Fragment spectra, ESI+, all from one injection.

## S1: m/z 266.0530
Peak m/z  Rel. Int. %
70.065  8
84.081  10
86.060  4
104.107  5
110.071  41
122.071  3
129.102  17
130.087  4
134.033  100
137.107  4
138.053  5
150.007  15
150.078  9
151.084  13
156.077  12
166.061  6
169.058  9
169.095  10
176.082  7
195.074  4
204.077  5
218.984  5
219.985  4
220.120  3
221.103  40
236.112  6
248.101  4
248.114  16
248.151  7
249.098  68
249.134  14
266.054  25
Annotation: By mass alone: 156.077 C6H10N3O2+, 129.102 C6H13N2O+, 110.071 C5H8N3+, 84.081 C5H10N+, 70.065 C4H8N+. Possible markers: 110.071 (histidine immonium). tR 2.0 min.

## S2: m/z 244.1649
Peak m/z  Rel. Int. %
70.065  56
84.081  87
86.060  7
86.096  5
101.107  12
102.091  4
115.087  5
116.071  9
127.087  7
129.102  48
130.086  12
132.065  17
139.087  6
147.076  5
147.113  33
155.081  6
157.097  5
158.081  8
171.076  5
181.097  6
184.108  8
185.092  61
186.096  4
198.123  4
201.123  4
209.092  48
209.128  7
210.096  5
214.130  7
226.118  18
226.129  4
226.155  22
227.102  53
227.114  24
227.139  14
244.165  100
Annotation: Mass differences fit NH3 to 227.139, H2O to 226.155, C3H9N to 185.092. Tentatively Lysylproline, NCCCCC(N)C(=O)N1CCCC1C(=O)O or a related isomer (C11H21N3O3, [M+H]+). Class: Carboxylic acids and derivatives. tR 2.0 min.
Structure candidates for C11H21N3O3 [M+H]+, most likely first: 23% Lysylproline, NCCCCC(N)C(=O)N1CCCC1C(=O)O; 77% not listed

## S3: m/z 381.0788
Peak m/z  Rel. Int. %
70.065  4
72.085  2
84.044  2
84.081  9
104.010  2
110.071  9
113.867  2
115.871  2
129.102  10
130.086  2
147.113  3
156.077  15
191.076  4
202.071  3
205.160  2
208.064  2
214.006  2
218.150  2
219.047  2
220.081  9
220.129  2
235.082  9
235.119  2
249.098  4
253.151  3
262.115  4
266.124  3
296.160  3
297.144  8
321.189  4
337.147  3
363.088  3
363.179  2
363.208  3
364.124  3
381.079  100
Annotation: By mass alone: 156.077 C6H10N3O2+, 147.113 C6H15N2O2+, 130.086 C6H12NO2+, 129.102 C6H13N2O+, 110.071 C5H8N3+, 84.081 C5H10N+, 84.044 C4H6NO+, 70.065 C4H8N+. Possible markers: 110.071 (histidine immonium), 84.081 (lysine or pipecolate immonium), 84.044 (glutamate or glutamine fragment). tR 2.0 min.

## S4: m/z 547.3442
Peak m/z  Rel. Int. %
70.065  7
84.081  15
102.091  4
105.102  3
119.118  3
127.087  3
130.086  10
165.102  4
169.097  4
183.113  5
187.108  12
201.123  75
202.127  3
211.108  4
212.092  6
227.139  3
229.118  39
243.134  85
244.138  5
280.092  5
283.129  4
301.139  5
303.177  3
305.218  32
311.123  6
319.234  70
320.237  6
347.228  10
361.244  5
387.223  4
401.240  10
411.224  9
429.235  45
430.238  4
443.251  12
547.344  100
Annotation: Tentatively CC(=O)N(O)CCCCCNC(=O)CCC(=O)N(O)CCCCCNC(=O)CCC(=O)N(O)CCCCN or a related isomer (C24H46N6O8, [M+H]+). Class: Fatty Acyls. tR 2.1 min.
Structure candidates for C24H46N6O8 [M+H]+, most likely first: 29% CC(=O)N(O)CCCCCNC(=O)CCC(=O)N(O)CCCCCNC(=O)CCC(=O)N(O)CCCCN; 71% not listed

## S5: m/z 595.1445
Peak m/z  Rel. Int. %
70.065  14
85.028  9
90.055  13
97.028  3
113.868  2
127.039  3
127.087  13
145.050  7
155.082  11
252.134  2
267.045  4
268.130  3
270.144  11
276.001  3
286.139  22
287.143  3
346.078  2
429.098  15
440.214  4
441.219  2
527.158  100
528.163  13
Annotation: By mass alone: 155.082 C7H11N2O2+, 145.050 C6H9O4+, 127.087 C6H11N2O+, 90.055 C3H8NO2+, 85.028 C4H5O2+, 70.065 C4H8N+. tR 2.1 min.

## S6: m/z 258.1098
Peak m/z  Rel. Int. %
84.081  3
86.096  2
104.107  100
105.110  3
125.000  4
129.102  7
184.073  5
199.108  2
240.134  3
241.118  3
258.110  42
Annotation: By mass alone: 129.102 C6H13N2O+, 104.107 C5H14NO+. Possible markers: 104.107 (choline). Candidate ion formulas, none certain: C8H21NO6P+, score 0.35. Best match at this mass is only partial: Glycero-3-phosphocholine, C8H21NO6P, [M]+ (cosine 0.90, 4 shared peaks). tR 2.1 min.

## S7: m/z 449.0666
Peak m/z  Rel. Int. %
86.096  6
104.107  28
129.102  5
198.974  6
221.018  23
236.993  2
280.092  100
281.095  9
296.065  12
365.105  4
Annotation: By mass alone: 104.107 C5H14NO+, 86.096 C5H12N+. Possible markers: 104.107 (choline). tR 2.1 min.

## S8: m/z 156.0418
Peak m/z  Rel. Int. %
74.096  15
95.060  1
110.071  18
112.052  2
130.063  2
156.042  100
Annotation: Unknown. tR 2.1 min.

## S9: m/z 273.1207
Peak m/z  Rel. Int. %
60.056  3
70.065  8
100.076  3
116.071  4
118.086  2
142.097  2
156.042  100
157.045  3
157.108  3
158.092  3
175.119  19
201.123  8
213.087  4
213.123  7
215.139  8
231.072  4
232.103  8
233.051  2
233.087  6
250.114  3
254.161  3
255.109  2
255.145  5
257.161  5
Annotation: Ion formula probably C13H18N2NaO3+. tR 2.2 min.

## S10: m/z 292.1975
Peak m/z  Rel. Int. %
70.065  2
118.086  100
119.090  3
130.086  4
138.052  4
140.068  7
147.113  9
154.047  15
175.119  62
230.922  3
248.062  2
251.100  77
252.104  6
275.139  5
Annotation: By mass alone: 147.113 C6H15N2O2+, 118.086 C5H12NO2+. tR 2.2 min.

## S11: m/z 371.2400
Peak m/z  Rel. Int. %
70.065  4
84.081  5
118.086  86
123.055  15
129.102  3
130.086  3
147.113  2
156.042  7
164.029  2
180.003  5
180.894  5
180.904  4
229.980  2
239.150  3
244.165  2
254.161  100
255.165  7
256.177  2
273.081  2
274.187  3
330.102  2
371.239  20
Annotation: By mass alone: 123.055 C6H7N2O+, 118.086 C5H12NO2+. Candidate ion formulas, none certain: C16H31N6O4+, score 0.19. tR 2.2 min.

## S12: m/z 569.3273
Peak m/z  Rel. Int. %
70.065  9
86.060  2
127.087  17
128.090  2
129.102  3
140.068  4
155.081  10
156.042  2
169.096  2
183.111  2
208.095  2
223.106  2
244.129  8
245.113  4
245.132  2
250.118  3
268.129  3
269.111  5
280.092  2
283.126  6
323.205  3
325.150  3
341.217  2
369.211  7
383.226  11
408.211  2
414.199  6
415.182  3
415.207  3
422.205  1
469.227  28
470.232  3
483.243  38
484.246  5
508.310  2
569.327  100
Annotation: By mass alone: 155.081 C7H11N2O2+, 129.102 C6H13N2O+, 127.087 C6H11N2O+, 86.060 C4H8NO+, 70.065 C4H8N+. Possible markers: 70.065 (proline immonium). Candidate ion formulas, none certain: C24H46N6NaO8+, score 0.26. tR 2.3 min.

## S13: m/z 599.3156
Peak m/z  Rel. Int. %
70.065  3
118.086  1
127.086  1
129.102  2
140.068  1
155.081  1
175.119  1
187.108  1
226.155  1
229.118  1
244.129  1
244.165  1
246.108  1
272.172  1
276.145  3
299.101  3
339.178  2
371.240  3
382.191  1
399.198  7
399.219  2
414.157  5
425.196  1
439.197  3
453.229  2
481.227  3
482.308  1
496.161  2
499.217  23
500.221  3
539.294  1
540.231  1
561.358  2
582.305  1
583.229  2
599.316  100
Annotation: Tentatively deferoxamine, CC(=O)N(O)CCCCCNC(=O)CCC(=O)N(O)CCCCCNC(=O)CCC(=O)N(O)CCCCCN (C25H48N6O8, [M+K]+). Another ion of the same compound would help confirm this. tR 2.3 min.

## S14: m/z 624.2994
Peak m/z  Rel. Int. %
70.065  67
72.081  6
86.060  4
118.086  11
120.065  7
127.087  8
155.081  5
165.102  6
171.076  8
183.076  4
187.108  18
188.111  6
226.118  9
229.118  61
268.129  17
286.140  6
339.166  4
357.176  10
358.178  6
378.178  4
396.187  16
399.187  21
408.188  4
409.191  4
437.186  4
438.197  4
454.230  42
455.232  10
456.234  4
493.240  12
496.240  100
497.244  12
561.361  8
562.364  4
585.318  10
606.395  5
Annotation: Ion formula probably C27H42N7O10+. The call may need more than this one scan. tR 2.3 min.

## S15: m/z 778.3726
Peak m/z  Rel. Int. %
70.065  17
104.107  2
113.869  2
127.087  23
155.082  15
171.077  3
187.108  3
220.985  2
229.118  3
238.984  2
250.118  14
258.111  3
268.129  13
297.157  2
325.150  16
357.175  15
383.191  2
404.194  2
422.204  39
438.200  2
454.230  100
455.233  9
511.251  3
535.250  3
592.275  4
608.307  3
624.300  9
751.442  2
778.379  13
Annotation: Likely formula C34H51N9O12 ([M+H]+, ion C34H52N9O12+). tR 2.4 min.
Structure candidates for C34H51N9O12 [M+H]+, most likely first: 12% CC(NC(=O)C1CCCN1C(=O)CNC(=O)C1CC(O)CN1C(=O)C1CCCN1C(=O)CNC(=O)C1CC(O)CN1C(=O)C1CCCN1C(=O)CN)C(=O)O (in silico); 88% not listed

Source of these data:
Organism: Micromonospora chokoriensis
MS platform: Q Exactive
Study design: Micromonospora chokoriensis strains were grown on A1 agar and extracted to look for desferrioxamine and ferrioxamine siderophores.
Medium: A1 agar
Method: Q Exactive
Extract: Bligh and Dyer extraction, lower layer, methanol reconstituted
Project: Micromonospora DesFerrioxamines
Accession: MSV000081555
